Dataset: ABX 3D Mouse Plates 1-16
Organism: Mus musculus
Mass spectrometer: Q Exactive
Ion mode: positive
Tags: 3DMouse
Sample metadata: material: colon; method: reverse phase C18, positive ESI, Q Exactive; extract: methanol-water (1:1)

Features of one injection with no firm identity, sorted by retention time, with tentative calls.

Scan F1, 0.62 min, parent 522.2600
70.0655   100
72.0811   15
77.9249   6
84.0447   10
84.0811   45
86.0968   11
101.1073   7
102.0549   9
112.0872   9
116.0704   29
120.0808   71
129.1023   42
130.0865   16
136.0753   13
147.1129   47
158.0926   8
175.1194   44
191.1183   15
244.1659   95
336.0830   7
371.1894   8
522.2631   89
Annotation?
Fragments with one fitting formula: 158.0926 C6H12N3O2+, 147.1129 C6H15N2O2+, 130.0865 C6H12NO2+, 129.1023 C6H13N2O+, 120.0808 C8H10N+, 116.0704 C5H10NO2+, 112.0872 C5H10N3+, 102.0549 C4H8NO2+, 101.1073 C5H13N2+, 86.0968 C5H12N+, 84.0811 C5H10N+, 84.0447 C4H6NO+, 72.0811 C4H10N+, 70.0655 C4H8N+. Candidate ion formulas, none certain: C29H36N3O6+, score 0.32.

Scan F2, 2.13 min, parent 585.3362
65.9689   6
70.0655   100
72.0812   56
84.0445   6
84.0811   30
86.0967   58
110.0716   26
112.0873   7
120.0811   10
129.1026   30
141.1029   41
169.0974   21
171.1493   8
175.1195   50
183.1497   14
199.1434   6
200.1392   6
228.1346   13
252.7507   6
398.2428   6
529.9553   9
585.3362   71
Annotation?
Fragments with one fitting formula: 169.0974 C8H13N2O2+, 141.1029 C7H13N2O+, 129.1026 C6H13N2O+, 120.0811 C8H10N+, 112.0873 C5H10N3+, 110.0716 C5H8N3+, 86.0967 C5H12N+, 84.0811 C5H10N+, 84.0445 C4H6NO+, 72.0812 C4H10N+, 70.0655 C4H8N+.

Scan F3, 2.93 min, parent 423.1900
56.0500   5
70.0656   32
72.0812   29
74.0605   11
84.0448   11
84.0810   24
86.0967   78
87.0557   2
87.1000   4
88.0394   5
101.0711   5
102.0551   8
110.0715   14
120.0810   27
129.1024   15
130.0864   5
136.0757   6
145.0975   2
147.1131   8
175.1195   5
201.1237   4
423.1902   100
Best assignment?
Ion C22H28N2NaO5+, likely [M+Na]+ of C22H28N2O5; structure open. Another ion of the same compound would help confirm this.
Peaks: m/z 56.0500 C3H6N+ | m/z 70.0656 C4H8N+ | m/z 72.0812 C4H10N+ | m/z 74.0605 C3H8NO+ | m/z 84.0448 C4H6NO+ | m/z 84.0810 C5H10N+ | m/z 86.0967 C5H12N+ | m/z 88.0394 C3H6NO2+ | m/z 101.0711 C4H9N2O+ | m/z 102.0551 C4H8NO2+ | m/z 120.0810 C8H10N+ | m/z 129.1024 C6H13N2O+ | m/z 130.0864 C6H12NO2+ | m/z 136.0757 C8H10NO+ | m/z 147.1131 C6H15N2O2+ | m/z 201.1237 C9H17N2O3+ | m/z 423.1902 C22H28N2NaO5+ (precursor)

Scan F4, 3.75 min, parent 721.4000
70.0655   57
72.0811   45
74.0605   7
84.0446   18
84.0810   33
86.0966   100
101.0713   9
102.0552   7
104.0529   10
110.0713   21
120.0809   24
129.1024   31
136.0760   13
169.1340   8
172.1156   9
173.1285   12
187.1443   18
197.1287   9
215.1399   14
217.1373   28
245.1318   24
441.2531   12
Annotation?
Fragments with one fitting formula: 169.1340 C9H17N2O+, 136.0760 C8H10NO+, 129.1024 C6H13N2O+, 120.0809 C8H10N+, 110.0713 C5H8N3+, 102.0552 C4H8NO2+, 101.0713 C4H9N2O+, 86.0966 C5H12N+, 84.0810 C5H10N+, 84.0446 C4H6NO+, 74.0605 C3H8NO+, 72.0811 C4H10N+, 70.0655 C4H8N+.

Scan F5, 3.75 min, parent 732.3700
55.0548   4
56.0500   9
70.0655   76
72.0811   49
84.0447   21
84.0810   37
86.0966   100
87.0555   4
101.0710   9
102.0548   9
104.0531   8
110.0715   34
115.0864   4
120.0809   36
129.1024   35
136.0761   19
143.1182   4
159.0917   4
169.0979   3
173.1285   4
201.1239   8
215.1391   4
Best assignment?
Fragments with one fitting formula: 136.0761 C8H10NO+, 129.1024 C6H13N2O+, 120.0809 C8H10N+, 110.0715 C5H8N3+, 102.0548 C4H8NO2+, 101.0710 C4H9N2O+, 86.0966 C5H12N+, 84.0810 C5H10N+, 84.0447 C4H6NO+, 72.0811 C4H10N+, 70.0655 C4H8N+, 56.0500 C3H6N+. Candidate ion formulas, none certain: C37H54N3O12+, score 0.16.

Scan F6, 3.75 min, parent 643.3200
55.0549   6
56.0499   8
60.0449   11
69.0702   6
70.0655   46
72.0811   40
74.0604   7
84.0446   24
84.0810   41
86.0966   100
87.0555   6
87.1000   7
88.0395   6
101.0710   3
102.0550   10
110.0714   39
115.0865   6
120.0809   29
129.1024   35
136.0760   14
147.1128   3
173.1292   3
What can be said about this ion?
Fragments with one fitting formula: 136.0760 C8H10NO+, 129.1024 C6H13N2O+, 120.0809 C8H10N+, 115.0865 C5H11N2O+, 110.0714 C5H8N3+, 102.0550 C4H8NO2+, 88.0395 C3H6NO2+, 87.0555 C3H7N2O+, 86.0966 C5H12N+, 84.0810 C5H10N+, 84.0446 C4H6NO+, 74.0604 C3H8NO+, 72.0811 C4H10N+, 70.0655 C4H8N+, 69.0702 C5H9+, 60.0449 C2H6NO+, 56.0499 C3H6N+, 55.0549 C4H7+.

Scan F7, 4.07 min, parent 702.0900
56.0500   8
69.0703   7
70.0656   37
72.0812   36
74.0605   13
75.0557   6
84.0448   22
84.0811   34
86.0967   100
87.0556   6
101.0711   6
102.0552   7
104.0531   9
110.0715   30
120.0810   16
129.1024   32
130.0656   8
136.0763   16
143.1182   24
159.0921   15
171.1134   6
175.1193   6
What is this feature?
Fragments with one fitting formula: 171.1134 C8H15N2O2+, 159.0921 C10H11N2+, 143.1182 C7H15N2O+, 136.0763 C8H10NO+, 130.0656 C9H8N+, 129.1024 C6H13N2O+, 120.0810 C8H10N+, 110.0715 C5H8N3+, 102.0552 C4H8NO2+, 101.0711 C4H9N2O+, 87.0556 C3H7N2O+, 86.0967 C5H12N+, 84.0811 C5H10N+, 84.0448 C4H6NO+, 75.0557 C2H7N2O+, 74.0605 C3H8NO+, 72.0812 C4H10N+, 70.0656 C4H8N+, 69.0703 C5H9+, 56.0500 C3H6N+.

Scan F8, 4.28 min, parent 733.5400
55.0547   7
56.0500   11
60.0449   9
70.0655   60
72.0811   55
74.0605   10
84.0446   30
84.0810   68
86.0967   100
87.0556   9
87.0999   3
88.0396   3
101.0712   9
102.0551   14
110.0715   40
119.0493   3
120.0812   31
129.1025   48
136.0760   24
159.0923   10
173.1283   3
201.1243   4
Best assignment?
Fragments with one fitting formula: 159.0923 C10H11N2+, 136.0760 C8H10NO+, 129.1025 C6H13N2O+, 120.0812 C8H10N+, 110.0715 C5H8N3+, 102.0551 C4H8NO2+, 101.0712 C4H9N2O+, 87.0556 C3H7N2O+, 86.0967 C5H12N+, 84.0810 C5H10N+, 84.0446 C4H6NO+, 74.0605 C3H8NO+, 72.0811 C4H10N+, 70.0655 C4H8N+, 60.0449 C2H6NO+, 56.0500 C3H6N+, 55.0547 C4H7+.

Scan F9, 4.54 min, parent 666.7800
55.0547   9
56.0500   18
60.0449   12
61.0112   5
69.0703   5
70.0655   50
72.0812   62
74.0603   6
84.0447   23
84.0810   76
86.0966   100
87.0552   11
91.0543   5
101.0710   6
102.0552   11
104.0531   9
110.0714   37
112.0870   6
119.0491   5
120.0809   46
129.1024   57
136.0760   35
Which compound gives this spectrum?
Fragments with one fitting formula: 136.0760 C8H10NO+, 129.1024 C6H13N2O+, 120.0809 C8H10N+, 112.0870 C5H10N3+, 110.0714 C5H8N3+, 102.0552 C4H8NO2+, 101.0710 C4H9N2O+, 91.0543 C7H7+, 87.0552 C3H7N2O+, 86.0966 C5H12N+, 84.0810 C5H10N+, 84.0447 C4H6NO+, 74.0603 C3H8NO+, 72.0812 C4H10N+, 70.0655 C4H8N+, 60.0449 C2H6NO+, 56.0500 C3H6N+, 55.0547 C4H7+.

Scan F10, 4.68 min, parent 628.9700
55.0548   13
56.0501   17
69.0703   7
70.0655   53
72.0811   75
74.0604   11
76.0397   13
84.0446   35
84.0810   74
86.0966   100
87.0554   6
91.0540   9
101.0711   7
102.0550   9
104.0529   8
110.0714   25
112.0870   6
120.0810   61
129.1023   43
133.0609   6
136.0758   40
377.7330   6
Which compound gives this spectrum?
Fragments with one fitting formula: 136.0758 C8H10NO+, 129.1023 C6H13N2O+, 120.0810 C8H10N+, 112.0870 C5H10N3+, 110.0714 C5H8N3+, 102.0550 C4H8NO2+, 101.0711 C4H9N2O+, 91.0540 C7H7+, 87.0554 C3H7N2O+, 86.0966 C5H12N+, 84.0810 C5H10N+, 84.0446 C4H6NO+, 76.0397 C2H6NO2+, 74.0604 C3H8NO+, 72.0811 C4H10N+, 70.0655 C4H8N+, 69.0703 C5H9+, 56.0501 C3H6N+, 55.0548 C4H7+.

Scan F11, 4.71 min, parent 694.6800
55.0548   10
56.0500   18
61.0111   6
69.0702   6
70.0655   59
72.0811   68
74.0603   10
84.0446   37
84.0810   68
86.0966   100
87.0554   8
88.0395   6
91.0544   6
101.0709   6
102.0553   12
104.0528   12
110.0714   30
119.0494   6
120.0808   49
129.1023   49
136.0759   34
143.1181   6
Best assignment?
Fragments with one fitting formula: 143.1181 C7H15N2O+, 136.0759 C8H10NO+, 129.1023 C6H13N2O+, 120.0808 C8H10N+, 110.0714 C5H8N3+, 102.0553 C4H8NO2+, 101.0709 C4H9N2O+, 91.0544 C7H7+, 88.0395 C3H6NO2+, 87.0554 C3H7N2O+, 86.0966 C5H12N+, 84.0810 C5H10N+, 84.0446 C4H6NO+, 74.0603 C3H8NO+, 72.0811 C4H10N+, 70.0655 C4H8N+, 69.0702 C5H9+, 56.0500 C3H6N+, 55.0548 C4H7+.

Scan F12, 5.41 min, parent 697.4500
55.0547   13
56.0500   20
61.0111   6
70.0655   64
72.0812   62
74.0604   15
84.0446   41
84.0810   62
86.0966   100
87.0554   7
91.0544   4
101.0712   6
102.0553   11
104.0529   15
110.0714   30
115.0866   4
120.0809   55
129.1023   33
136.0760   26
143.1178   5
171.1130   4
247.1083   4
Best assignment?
Fragments with one fitting formula: 136.0760 C8H10NO+, 129.1023 C6H13N2O+, 120.0809 C8H10N+, 110.0714 C5H8N3+, 102.0553 C4H8NO2+, 101.0712 C4H9N2O+, 87.0554 C3H7N2O+, 86.0966 C5H12N+, 84.0810 C5H10N+, 84.0446 C4H6NO+, 74.0604 C3H8NO+, 72.0812 C4H10N+, 70.0655 C4H8N+, 56.0500 C3H6N+, 55.0547 C4H7+.

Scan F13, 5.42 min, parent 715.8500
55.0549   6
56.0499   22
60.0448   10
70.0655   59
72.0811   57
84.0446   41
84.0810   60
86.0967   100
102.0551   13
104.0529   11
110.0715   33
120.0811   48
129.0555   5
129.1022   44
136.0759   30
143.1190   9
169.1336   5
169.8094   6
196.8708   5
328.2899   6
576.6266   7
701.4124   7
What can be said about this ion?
Fragments with one fitting formula: 136.0759 C8H10NO+, 129.0555 C6H9O3+, 120.0811 C8H10N+, 110.0715 C5H8N3+, 102.0551 C4H8NO2+, 86.0967 C5H12N+, 84.0810 C5H10N+, 84.0446 C4H6NO+, 72.0811 C4H10N+, 70.0655 C4H8N+, 60.0448 C2H6NO+, 56.0499 C3H6N+, 55.0549 C4H7+.

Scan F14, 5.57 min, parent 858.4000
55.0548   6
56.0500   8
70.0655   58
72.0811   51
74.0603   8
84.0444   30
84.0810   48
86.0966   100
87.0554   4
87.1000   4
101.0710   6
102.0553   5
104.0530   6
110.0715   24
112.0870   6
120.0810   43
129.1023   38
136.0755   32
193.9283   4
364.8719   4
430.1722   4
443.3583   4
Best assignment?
Fragments with one fitting formula: 129.1023 C6H13N2O+, 120.0810 C8H10N+, 112.0870 C5H10N3+, 110.0715 C5H8N3+, 102.0553 C4H8NO2+, 101.0710 C4H9N2O+, 86.0966 C5H12N+, 84.0810 C5H10N+, 84.0444 C4H6NO+, 74.0603 C3H8NO+, 72.0811 C4H10N+, 70.0655 C4H8N+, 56.0500 C3H6N+, 55.0548 C4H7+.

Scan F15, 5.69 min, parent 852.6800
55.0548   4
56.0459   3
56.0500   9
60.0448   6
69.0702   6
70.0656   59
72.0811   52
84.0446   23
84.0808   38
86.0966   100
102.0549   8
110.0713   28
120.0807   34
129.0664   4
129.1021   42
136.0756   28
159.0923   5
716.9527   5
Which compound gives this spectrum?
Fragments with one fitting formula: 120.0807 C8H10N+, 110.0713 C5H8N3+, 102.0549 C4H8NO2+, 86.0966 C5H12N+, 84.0808 C5H10N+, 84.0446 C4H6NO+, 72.0811 C4H10N+, 70.0656 C4H8N+, 69.0702 C5H9+, 60.0448 C2H6NO+, 56.0500 C3H6N+.
